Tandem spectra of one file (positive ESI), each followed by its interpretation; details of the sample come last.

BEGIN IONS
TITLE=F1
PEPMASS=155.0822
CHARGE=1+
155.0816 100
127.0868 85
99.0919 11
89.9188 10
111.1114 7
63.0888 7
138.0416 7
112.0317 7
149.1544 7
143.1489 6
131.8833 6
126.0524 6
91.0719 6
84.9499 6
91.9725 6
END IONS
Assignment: Ion C7H11N2O2+, likely [M+H]+ of C7H10N2O2; structure open. Estimated probability 0.74. Eluted at 103 s.
Possible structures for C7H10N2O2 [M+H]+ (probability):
16% 3-ethylidene-6-methylpiperazine-2,5-dione, CC=C1NC(=O)C(C)NC1=O
9% 3-propylidenepiperazine-2,5-dione, CCC=C1NC(=O)CNC1=O
75% not listed
Fragment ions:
99.0919 = C5H11N2+
127.0868 = C6H11N2O+
155.0816 = C7H11N2O2+ (precursor)

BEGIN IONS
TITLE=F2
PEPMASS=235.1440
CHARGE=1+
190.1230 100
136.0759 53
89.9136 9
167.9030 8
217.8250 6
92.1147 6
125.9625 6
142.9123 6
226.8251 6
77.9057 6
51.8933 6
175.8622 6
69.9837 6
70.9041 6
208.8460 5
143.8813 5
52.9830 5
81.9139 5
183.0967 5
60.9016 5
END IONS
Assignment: Ion C13H19N2O2+, likely [M+H]+ of C13H18N2O2; structure open. This scan alone may not settle the call. Estimated probability 0.76. Eluted at 322 s.
Fragment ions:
136.0759 = C8H10NO+
190.1230 = C12H16NO+

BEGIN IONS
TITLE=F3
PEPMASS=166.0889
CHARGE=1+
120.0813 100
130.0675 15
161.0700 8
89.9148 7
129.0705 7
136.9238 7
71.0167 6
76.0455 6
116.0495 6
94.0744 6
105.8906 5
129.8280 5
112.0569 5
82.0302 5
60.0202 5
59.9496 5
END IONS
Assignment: Neutral losses: 2 H2O to 130.0675. Eluted at 396 s.

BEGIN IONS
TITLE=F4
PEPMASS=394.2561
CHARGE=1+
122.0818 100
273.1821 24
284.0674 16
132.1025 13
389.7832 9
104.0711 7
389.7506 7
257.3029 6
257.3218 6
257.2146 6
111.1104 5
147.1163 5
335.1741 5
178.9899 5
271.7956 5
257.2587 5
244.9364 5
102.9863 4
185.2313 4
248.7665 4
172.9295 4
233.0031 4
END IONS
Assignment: Small ions: 132.1025 C6H14NO2+, 122.0818 C4H12NO3+, 104.0711 C4H10NO2+. Tentative formulas, best first: C17H36N3O7+ 0.13. Eluted at 418 s.

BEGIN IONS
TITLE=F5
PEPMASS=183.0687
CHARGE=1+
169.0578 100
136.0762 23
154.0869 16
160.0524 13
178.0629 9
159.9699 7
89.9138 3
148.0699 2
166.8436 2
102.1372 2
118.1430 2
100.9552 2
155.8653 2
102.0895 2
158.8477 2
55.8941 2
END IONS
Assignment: Unassigned. Eluted at 448 s.

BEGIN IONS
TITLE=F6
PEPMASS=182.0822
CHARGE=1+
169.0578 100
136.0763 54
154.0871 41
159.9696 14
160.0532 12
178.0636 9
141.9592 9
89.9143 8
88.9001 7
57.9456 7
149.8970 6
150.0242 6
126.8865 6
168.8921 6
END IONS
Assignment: Best ion formula, uncertain: C9H12NO3+. Much of the strong signal is not assigned to this ion. Eluted at 452 s.

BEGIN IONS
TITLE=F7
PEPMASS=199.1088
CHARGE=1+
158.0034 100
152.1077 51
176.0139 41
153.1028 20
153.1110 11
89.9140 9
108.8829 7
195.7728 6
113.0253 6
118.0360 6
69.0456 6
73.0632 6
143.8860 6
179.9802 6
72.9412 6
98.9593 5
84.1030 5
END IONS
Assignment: Best ion formula, uncertain: C9H15N2O3+. Much of the strong signal is not assigned to this ion. Eluted at 517 s.

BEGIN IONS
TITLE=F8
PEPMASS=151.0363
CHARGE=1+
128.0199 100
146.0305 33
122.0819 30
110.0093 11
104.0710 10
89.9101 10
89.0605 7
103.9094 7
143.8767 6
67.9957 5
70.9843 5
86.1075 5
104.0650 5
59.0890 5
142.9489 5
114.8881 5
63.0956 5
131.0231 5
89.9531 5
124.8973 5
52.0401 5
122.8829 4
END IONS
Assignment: No annotation. Eluted at 617 s.

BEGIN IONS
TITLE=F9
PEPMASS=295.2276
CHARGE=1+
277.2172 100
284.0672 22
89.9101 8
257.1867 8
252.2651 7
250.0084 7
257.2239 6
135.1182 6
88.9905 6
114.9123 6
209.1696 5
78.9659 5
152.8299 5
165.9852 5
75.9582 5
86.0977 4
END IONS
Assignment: Ion C18H31O3+, likely [M+H]+ of C18H30O3; structure open. Estimated probability 0.87. Eluted at 835 s.
Possible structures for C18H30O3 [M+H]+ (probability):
34% OPC-8, CCC=CCC1C(=O)CCC1CCCCCCCC(=O)O
66% not listed
Fragment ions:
277.2172 = C18H29O2+

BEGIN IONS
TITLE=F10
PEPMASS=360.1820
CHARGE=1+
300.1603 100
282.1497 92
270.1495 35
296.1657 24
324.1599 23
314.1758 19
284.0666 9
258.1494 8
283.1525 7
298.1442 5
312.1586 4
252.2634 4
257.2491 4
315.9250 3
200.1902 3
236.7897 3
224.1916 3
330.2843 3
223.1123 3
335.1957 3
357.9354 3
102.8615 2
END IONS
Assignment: Ion C20H26NO5+, likely [M+H]+ of C20H25NO5; structure open. Estimated probability 0.89. Eluted at 845 s.
Fragment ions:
258.1494 = C16H20NO2+
270.1495 = C17H20NO2+
282.1497 = C18H20NO2+
296.1657 = C19H22NO2+
298.1442 = C18H20NO3+
300.1603 = C18H22NO3+
314.1758 = C19H24NO3+
324.1599 = C20H22NO3+

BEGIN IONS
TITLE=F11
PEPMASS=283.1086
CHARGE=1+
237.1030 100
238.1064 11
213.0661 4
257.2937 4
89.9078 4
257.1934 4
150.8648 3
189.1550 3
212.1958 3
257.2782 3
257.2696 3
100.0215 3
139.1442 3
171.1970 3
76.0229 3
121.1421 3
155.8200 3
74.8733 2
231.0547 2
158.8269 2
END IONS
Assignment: Neutral losses: CH2O2 to 237.1030. Tentative formulas, best first: C16H15N2O3+ 0.39. Eluted at 900 s.

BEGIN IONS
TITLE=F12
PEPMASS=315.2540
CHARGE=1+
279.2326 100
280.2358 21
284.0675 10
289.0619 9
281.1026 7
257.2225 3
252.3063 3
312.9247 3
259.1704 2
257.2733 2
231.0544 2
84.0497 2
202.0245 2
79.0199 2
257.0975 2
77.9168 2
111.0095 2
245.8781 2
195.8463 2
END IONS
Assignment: Best ion formula, uncertain: C18H35O4+. Another ion of the same compound would help confirm this. Estimated probability 0.73. Eluted at 1152 s.
Fragment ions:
279.2326 = C18H31O2+

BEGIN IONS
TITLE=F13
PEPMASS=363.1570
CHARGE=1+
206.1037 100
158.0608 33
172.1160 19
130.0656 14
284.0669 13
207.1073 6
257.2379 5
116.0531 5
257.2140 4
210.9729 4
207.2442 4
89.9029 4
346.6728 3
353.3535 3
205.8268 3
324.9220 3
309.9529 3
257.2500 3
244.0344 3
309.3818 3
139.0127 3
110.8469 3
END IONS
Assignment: Best ion formula, uncertain: C19H27N2OS2+. Estimated probability 0.75. Eluted at 1157 s.
Possible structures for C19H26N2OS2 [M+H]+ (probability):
49% (8-hydroxyquinolin-7-yl)methyl N,N-dibutylcarbamodithioate, CCCCN(CCCC)C(=S)SCc1ccc2cccnc2c1O
51% not listed
Fragment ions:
116.0531 = C5H10NS+
130.0656 = C9H8N+
158.0608 = C10H8NO+
172.1160 = C9H18NS+
206.1037 = C9H20NS2+

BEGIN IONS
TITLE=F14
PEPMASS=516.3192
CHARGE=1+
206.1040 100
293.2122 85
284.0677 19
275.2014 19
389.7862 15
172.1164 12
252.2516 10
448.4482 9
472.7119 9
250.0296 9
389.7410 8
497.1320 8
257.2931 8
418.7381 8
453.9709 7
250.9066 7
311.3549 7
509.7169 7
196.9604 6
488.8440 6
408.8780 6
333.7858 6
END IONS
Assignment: Best ion formula, uncertain: C26H46NO9+. Eluted at 1844 s.

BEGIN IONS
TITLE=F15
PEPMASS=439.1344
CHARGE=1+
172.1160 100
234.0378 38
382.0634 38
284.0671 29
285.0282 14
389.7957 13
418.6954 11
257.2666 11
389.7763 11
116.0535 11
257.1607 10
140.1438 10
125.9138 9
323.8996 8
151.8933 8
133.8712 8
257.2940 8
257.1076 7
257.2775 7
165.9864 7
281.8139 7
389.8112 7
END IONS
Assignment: Small ions: 140.1438 C9H18N+. Tentative formulas, best first: C23H23N2O5S+ 0.11. Eluted at 1871 s.

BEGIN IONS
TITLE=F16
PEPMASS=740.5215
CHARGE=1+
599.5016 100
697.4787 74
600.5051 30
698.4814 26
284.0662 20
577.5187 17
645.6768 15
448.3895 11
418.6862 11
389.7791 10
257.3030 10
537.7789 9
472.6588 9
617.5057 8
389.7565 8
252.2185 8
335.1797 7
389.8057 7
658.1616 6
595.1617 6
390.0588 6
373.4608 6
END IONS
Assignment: Tentatively the lipid PE 34:1 (C39H76NO8P, [M+Na]+). Estimated probability 0.58. Eluted at 1885 s.
Fragment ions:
599.5016 = C37H68NaO4+
617.5057 = C37H71NaO3P+
697.4787 = C37H71NaO8P+

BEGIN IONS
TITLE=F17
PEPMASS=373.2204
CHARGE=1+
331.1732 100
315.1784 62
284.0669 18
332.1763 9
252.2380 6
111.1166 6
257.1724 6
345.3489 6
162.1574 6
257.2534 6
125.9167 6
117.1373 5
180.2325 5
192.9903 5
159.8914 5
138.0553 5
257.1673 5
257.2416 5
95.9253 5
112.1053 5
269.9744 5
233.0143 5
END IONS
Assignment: Neutral losses: C3H6 to 331.1732. Small ions: 138.0553 C7H8NO2+, 111.1166 C8H15+. Eluted at 2134 s.

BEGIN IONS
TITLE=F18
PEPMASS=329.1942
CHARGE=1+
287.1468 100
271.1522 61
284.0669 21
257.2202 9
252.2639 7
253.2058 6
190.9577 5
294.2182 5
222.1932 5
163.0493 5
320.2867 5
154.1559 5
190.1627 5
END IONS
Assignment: Neutral losses: C3H6 to 287.1468. Eluted at 2148 s.

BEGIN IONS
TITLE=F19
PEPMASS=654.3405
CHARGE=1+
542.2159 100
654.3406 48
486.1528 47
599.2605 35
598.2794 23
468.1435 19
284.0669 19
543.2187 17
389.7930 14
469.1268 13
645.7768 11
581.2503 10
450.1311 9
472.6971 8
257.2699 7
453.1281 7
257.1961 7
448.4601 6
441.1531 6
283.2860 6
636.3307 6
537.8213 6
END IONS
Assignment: Ion C36H44N7O5+, likely [M+H]+ of C36H43N7O5; structure open. Class: Benzene and substituted derivatives. Estimated probability 0.75. Eluted at 2210 s.
Possible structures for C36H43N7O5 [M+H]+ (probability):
21% CCCCC(CC)COC(=O)c1ccc(Nc2nc(Nc3ccc(C(=O)O)cc3)nc(Nc3ccc(C(=O)NC(C)(C)C)cc3)n2)cc1 (in silico)
79% not listed
Fragment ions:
257.2699 = C14H33N4+
468.1435 = C24H18N7O4+
469.1268 = C24H17N6O5+
486.1528 = C24H20N7O5+
542.2159 = C28H28N7O5+
581.2503 = C32H33N6O5+
598.2794 = C32H36N7O5+
636.3307 = C36H42N7O4+
654.3406 = C36H44N7O5+ (precursor)

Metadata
Organism: Pseudonocardia
Preparation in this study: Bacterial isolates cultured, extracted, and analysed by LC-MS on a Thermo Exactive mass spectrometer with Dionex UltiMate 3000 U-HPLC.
Study design: Actinobacteria isolated from ancient polar environments were cultured and their extracts profiled by LC-MS to assess specialized metabolite potential. Each isolate has two runs, and the study compares metabolite profiles across isolates and taxa.
Strain: KRD179
Study: Awakening ancient polar Actinobacteria: diversity, evolution and specialized metabolite potential
